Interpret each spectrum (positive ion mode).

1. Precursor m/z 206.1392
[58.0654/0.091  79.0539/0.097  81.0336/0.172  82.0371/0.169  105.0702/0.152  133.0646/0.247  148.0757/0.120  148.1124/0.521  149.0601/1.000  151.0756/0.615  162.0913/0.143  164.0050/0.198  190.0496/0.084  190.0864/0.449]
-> Ion formula probably C9H20NO4+. This spectrum alone may not be enough to confirm it. Much of the strong signal is not assigned to this ion. RT 7.1 min.

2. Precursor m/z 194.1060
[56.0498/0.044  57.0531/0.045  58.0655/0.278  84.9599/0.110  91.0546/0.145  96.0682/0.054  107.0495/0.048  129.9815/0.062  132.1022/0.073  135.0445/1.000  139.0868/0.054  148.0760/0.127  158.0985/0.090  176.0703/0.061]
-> Small ions: 139.0868 C7H11N2O+, 58.0655 C3H8N+. RT 7.1 min.

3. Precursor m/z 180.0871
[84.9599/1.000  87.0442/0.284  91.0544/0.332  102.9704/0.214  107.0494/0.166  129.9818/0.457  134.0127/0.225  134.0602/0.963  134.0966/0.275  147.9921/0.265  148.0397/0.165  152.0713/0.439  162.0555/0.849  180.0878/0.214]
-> Small ions: 87.0442 C4H7O2+. RT 7.1 min.

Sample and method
Acquired on: Q Exactive
Preparation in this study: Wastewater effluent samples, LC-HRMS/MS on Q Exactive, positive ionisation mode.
Method: positive mode LC-MS/MS Q Exactive
Material: wastewater effluent
Title: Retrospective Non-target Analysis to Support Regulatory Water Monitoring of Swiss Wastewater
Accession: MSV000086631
